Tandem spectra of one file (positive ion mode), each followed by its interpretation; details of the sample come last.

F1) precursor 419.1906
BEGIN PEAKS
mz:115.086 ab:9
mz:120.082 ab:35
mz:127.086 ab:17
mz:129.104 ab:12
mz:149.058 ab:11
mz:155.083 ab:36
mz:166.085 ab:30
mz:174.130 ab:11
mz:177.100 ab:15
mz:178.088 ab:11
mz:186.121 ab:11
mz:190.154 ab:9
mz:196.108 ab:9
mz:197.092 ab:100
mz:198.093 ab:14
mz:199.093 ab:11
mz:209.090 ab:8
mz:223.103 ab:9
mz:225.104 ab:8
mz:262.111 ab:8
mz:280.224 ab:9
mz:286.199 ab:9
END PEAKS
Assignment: Fragments with one fitting formula: 115.086 C5H11N2O+. Observed at 189 s.

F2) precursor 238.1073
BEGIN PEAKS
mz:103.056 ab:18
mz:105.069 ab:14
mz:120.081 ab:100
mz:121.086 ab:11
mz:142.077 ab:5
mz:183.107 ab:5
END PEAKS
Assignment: C12H16NO4+; most likely C12H15NO4 as [M+H]+. No structure assigned. This scan alone may not settle the call. Observed at 180 s.
Peak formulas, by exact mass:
  120.081 = C8H10N+ loss of C4H6O4

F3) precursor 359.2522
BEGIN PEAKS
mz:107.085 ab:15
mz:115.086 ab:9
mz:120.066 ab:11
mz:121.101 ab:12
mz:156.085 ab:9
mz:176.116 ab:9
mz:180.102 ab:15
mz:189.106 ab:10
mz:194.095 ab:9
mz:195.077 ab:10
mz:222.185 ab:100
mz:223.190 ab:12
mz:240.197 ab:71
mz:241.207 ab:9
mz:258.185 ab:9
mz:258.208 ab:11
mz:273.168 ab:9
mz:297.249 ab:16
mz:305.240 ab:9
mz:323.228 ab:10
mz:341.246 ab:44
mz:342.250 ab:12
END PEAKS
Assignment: Candidate ion formulas, none certain: C18H35N2O5+, score 0.78. The first would be C18H34N2O5 as [M+H]+. If C18H35N2O5+: main product ions: 341.246 C18H33N2O4+, 273.168 C14H25O5+, 258.208 C14H28NO3+, 258.185 C17H24NO+, 240.197 C14H26NO2+, 222.185 C14H24NO+, 195.077 C9H11N2O3+, 194.095 C14H12N+, 180.102 C10H14NO2+, 121.101 C9H13+, 120.066 C4H10NO3+, 115.086 C5H11N2O+, 107.085 C8H11+. Observed at 192 s.

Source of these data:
Organism: Bacillus subtilis
Acquired on: maXis
Genotype: morphotype T
Strain: EA-CB0015
Dataset: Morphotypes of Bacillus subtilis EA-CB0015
